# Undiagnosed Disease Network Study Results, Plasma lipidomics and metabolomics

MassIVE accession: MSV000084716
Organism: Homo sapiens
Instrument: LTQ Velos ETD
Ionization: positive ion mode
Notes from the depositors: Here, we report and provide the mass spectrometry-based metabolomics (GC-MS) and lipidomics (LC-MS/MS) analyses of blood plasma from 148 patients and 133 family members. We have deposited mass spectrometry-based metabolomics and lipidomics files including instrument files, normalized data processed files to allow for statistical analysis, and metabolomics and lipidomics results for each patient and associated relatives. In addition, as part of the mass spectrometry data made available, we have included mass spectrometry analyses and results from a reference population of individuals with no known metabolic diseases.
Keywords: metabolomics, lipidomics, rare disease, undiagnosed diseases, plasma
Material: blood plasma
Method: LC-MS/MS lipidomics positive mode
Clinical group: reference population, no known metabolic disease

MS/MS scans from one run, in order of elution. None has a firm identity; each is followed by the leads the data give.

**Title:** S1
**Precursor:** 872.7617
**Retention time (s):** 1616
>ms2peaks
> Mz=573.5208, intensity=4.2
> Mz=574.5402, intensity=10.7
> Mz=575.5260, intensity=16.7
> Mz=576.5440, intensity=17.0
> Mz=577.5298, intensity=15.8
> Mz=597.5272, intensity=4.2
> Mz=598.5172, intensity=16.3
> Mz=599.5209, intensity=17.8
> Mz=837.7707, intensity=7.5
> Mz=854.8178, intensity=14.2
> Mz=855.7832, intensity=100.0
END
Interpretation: Composition C55H100NO6+; not identified further. What was isolated is the M+2 isotope of that ion.

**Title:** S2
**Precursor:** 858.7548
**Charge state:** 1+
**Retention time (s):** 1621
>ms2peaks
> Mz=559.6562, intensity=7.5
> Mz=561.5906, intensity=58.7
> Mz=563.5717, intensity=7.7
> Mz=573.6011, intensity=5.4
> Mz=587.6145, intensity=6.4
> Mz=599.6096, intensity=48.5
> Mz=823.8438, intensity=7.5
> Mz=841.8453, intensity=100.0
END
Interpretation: Best ion formula, uncertain: C54H100NO6+. A better scan would help confirm this.

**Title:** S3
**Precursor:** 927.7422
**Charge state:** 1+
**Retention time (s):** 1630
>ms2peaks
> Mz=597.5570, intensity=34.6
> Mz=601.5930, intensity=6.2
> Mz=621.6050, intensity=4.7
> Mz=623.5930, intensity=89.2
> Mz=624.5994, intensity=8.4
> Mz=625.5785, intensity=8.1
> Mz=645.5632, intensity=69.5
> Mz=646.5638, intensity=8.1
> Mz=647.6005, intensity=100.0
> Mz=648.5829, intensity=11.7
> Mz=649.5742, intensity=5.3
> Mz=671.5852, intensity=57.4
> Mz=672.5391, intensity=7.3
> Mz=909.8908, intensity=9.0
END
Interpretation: Best ion formula, uncertain: C59H100NaO6+.
Peak assignments: 625.5785 = C39H77O5+ | 645.5632 = C45H73O2+ | 647.6005 = C42H79O4+ | 649.5742 = C39H78NaO5+

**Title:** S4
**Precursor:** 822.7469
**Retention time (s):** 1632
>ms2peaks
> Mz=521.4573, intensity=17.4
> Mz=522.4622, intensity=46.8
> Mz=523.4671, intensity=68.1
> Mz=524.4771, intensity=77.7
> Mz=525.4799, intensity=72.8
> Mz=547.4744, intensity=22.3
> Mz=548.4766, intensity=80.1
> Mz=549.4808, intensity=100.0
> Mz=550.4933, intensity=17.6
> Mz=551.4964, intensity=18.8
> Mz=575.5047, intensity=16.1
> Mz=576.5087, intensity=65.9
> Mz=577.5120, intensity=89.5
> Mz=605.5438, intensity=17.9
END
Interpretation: Composition C51H98NO6+; not identified further. What was isolated is the M+2 isotope of that ion.

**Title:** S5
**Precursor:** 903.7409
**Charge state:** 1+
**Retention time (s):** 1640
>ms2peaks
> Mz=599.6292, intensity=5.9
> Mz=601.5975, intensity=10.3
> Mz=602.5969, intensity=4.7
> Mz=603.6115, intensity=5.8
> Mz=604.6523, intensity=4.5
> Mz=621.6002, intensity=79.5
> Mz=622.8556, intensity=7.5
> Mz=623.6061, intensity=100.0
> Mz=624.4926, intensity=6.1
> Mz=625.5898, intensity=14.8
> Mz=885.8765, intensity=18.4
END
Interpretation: Composition C57H100NaO6+; not identified further. A better scan would help confirm this.

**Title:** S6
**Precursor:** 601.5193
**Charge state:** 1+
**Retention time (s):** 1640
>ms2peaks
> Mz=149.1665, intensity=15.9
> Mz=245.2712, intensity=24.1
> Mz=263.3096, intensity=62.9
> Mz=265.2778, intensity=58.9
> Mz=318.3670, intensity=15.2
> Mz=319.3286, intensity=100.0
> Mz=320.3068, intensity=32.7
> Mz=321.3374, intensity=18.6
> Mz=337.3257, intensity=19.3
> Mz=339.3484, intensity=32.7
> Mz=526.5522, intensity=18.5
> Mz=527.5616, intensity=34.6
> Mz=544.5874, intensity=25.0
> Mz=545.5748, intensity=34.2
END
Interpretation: Best ion formula, uncertain: C39H69O4+. A better scan would help confirm this.

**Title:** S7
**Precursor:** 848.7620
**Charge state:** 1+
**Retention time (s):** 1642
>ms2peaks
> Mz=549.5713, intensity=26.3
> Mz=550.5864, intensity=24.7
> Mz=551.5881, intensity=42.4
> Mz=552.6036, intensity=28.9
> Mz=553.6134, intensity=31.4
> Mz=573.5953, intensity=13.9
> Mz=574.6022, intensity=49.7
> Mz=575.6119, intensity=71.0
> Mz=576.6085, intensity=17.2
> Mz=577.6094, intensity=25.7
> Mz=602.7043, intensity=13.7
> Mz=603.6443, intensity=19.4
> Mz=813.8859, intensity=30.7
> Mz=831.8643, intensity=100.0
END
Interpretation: Composition C53H100NO6+; not identified further. What was isolated is the M+2 isotope of that ion.

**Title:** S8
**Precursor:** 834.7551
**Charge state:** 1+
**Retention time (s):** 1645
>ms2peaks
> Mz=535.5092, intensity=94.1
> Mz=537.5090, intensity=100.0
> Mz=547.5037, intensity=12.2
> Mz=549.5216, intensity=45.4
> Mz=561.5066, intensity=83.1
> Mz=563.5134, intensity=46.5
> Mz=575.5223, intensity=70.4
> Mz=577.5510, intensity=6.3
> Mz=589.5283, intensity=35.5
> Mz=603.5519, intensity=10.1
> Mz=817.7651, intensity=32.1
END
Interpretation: Composition C52H100NO6+; not identified further.

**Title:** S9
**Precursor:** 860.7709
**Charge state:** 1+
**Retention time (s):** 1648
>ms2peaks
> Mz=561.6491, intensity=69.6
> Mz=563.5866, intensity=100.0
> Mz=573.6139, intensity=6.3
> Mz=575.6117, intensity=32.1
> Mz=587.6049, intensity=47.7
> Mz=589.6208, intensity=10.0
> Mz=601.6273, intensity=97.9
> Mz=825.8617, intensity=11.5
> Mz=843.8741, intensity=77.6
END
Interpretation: Best ion formula, uncertain: C54H102NO6+. A better scan would help confirm this.

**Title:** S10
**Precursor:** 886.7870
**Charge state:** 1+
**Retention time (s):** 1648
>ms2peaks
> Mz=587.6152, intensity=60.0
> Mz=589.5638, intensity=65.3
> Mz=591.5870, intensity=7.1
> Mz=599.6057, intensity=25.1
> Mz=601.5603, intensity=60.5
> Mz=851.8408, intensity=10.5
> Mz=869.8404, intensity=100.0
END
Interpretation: Best ion formula, uncertain: C56H104NO6+. A better scan would help confirm this.

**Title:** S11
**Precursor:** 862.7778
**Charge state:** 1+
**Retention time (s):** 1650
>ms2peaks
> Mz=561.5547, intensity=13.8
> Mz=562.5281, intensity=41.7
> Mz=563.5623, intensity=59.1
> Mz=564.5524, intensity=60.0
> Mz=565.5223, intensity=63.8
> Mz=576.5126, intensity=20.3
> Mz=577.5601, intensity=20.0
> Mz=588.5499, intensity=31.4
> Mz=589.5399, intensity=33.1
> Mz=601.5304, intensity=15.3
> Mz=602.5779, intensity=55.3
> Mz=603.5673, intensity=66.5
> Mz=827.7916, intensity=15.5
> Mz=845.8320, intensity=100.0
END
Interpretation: Best ion formula, uncertain: C54H102NO6+. What was isolated is the M+2 isotope of that ion.

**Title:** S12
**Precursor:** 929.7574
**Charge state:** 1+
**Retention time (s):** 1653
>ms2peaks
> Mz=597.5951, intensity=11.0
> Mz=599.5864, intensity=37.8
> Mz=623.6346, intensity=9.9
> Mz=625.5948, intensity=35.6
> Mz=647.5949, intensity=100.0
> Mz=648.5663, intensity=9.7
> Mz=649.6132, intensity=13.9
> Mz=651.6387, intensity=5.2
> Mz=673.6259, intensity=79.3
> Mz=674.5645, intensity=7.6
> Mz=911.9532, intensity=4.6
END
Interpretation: Ion C59H102NaO6+, likely [M+Na]+ of C59H102O6; structure open. A better scan would help confirm this.
Peak assignments: 597.5951 = C40H78NaO+ | 623.6346 = C41H83O3+ | 625.5948 = C43H77O2+ | 647.5949 = C40H80NaO4+ | 673.6259 = C46H82NaO+

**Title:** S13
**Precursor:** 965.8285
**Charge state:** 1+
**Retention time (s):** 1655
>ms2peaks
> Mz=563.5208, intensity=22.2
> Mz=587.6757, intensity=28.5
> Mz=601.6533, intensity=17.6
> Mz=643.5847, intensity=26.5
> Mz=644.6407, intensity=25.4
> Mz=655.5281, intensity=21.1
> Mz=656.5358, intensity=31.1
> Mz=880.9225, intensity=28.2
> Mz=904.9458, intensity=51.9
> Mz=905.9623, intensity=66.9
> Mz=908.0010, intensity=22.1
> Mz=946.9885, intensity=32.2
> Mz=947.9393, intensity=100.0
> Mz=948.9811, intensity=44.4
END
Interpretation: Best ion formula, uncertain: C61H109N2O6+. This ion alone may not settle the call.

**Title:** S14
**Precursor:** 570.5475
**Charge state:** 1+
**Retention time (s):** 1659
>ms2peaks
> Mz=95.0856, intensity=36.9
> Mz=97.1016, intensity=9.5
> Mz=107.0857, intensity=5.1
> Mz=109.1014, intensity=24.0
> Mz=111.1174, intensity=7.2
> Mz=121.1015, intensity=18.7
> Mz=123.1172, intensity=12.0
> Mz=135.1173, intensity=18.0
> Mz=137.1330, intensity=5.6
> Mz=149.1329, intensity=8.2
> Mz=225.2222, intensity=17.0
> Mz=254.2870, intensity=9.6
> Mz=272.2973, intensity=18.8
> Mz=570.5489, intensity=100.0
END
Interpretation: Small ions: 149.1329 C11H17+, 137.1330 C10H17+, 135.1173 C10H15+, 123.1172 C9H15+, 121.1015 C9H13+, 111.1174 C8H15+, 109.1014 C8H13+, 107.0857 C8H11+, 97.1016 C7H13+, 95.0856 C7H11+.

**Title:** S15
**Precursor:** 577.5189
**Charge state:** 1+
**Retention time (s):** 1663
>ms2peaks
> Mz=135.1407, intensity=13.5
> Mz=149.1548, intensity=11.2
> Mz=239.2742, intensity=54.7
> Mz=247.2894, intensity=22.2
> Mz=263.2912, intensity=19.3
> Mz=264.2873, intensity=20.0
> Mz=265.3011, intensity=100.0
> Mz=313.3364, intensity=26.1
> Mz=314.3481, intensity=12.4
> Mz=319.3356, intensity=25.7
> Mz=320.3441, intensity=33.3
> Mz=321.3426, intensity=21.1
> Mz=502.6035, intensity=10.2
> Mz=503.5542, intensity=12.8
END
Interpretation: Composition C37H69O4+; not identified further. A better scan would help confirm this.

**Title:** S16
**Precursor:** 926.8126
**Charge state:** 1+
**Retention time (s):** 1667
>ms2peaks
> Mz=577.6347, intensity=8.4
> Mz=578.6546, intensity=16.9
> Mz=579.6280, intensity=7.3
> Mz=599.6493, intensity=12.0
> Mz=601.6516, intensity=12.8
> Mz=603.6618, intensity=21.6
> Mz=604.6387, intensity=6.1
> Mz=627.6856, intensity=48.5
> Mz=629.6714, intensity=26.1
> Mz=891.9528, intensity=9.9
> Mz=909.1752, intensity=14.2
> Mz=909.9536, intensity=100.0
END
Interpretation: Best ion formula, uncertain: C59H106NO6+. What was isolated is the M+2 isotope of that ion.

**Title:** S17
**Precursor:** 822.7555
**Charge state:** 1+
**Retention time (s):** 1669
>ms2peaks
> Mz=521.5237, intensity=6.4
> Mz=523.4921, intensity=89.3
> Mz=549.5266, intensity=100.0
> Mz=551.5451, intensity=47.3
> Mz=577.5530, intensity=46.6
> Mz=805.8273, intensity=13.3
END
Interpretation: Composition C51H100NO6+; not identified further. A better scan would help confirm this.

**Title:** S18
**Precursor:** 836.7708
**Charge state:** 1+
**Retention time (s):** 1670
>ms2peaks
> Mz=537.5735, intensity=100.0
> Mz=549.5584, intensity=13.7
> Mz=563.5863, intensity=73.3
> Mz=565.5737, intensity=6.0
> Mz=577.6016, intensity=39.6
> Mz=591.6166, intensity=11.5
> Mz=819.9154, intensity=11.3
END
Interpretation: Best ion formula, uncertain: C52H102NO6+. A better scan would help confirm this.

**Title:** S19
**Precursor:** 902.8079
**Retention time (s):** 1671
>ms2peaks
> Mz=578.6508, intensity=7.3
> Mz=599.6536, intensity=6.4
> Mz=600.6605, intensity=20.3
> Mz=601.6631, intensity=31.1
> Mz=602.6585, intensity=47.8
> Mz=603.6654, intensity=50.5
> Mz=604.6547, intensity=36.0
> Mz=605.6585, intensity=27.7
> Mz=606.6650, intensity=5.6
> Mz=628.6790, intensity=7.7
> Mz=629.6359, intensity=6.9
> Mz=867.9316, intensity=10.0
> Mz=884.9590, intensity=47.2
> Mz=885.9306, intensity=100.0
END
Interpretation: Best ion formula, uncertain: C57H106NO6+. What was isolated is the M+2 isotope of that ion.

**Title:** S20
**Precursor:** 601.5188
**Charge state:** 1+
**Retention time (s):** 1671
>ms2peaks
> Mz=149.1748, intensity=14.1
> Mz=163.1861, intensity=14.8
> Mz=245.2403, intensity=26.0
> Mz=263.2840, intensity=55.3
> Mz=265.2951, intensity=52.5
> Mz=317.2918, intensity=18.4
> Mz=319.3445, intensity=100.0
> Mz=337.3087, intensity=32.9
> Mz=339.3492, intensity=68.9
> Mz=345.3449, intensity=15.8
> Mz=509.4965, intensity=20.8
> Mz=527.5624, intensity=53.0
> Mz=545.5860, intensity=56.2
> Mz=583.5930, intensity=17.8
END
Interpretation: Best ion formula, uncertain: C39H69O4+. A better scan would help confirm this.

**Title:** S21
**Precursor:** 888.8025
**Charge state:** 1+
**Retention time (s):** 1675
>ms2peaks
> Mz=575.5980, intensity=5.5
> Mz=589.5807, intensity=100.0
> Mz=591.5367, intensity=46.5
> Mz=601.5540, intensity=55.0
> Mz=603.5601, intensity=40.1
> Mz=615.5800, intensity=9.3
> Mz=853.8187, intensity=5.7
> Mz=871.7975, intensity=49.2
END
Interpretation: Composition C56H106NO6+; not identified further. A better scan would help confirm this.
Peak assignments: 591.5367 = C38H71O4+ | 603.5601 = C39H73NO3+• | 871.7975 = C56H105NO5+•

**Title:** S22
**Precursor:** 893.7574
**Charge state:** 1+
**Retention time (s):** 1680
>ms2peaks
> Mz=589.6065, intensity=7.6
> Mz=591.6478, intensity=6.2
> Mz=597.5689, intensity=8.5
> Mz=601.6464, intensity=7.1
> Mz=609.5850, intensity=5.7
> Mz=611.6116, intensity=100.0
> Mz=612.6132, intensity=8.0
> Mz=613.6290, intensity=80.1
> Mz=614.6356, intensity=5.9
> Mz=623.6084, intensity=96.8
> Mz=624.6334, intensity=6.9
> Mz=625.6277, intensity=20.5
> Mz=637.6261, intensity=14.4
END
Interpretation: Ion C56H102NaO6+, likely [M+Na]+ of C56H102O6; structure open. Likely class: Glycerolipids. A better scan would help confirm this.
Peak assignments: 609.5850 = C39H77O4+ | 637.6261 = C43H82NaO+

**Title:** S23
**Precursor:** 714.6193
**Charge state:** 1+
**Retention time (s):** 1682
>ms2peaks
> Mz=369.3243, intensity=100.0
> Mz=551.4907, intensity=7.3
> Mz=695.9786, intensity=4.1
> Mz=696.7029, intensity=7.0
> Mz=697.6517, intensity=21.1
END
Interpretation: Best ion formula, uncertain: C49H80NO2+. A better scan would help confirm this. Much of the strong signal is not assigned to this ion.

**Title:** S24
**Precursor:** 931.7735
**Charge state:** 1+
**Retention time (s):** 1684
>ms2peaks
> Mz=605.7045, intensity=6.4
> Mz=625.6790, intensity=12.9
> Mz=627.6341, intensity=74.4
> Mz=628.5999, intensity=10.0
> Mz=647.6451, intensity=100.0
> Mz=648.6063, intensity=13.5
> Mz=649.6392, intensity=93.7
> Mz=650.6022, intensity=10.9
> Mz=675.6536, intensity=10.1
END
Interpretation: Composition C59H104NaO6+; not identified further. A better scan would help confirm this.

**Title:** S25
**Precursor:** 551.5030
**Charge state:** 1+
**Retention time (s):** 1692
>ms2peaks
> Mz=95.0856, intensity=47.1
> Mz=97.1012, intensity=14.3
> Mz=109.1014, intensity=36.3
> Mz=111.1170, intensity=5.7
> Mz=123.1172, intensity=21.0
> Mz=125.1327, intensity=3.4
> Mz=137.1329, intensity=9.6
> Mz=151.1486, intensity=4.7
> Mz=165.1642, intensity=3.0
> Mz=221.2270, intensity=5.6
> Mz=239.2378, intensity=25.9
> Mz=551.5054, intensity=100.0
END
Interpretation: Composition C35H67O4+; not identified further.
Peak assignments: 95.0856 = C7H11+ | 97.1012 = C7H13+ | 109.1014 = C8H13+ | 111.1170 = C8H15+ | 123.1172 = C9H15+ | 125.1327 = C9H17+ | 137.1329 = C10H17+ | 151.1486 = C11H19+ | 165.1642 = C12H21+ | 221.2270 = C16H29+ | 239.2378 = C16H31O+ | 551.5054 = precursor

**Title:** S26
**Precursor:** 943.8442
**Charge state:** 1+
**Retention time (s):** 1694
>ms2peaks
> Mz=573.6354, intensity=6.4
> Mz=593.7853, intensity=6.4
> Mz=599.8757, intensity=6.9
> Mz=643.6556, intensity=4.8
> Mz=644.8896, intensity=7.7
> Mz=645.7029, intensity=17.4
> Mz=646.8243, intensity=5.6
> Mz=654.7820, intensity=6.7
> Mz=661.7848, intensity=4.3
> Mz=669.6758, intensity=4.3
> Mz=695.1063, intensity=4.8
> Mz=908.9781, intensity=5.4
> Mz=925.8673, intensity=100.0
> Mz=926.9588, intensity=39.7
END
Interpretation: Best ion formula, uncertain: C59H111N2O6+. This ion alone may not settle the call.

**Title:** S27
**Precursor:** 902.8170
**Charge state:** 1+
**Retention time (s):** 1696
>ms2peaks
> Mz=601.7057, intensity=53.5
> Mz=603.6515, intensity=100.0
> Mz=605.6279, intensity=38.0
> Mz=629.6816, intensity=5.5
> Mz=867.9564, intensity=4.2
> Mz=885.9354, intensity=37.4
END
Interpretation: Composition C57H108NO6+; not identified further. A better scan would help confirm this.

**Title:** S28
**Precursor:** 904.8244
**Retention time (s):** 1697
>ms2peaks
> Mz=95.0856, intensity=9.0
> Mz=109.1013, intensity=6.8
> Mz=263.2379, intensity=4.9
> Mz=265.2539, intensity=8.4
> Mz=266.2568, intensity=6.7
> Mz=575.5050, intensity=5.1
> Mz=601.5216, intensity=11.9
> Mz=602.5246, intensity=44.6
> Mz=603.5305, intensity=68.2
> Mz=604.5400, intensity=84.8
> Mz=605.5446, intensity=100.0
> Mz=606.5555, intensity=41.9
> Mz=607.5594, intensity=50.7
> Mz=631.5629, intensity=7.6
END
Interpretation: Composition C57H108NO6+; not identified further. What was isolated is the M+2 isotope of that ion.

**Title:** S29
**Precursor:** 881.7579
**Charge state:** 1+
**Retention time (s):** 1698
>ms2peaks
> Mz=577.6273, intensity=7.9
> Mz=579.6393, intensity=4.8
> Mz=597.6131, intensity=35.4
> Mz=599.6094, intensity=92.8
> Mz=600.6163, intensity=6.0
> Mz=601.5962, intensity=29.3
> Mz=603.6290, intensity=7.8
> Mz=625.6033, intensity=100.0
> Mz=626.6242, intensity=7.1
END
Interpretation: Composition C55H102NaO6+; not identified further. A better scan would help confirm this.
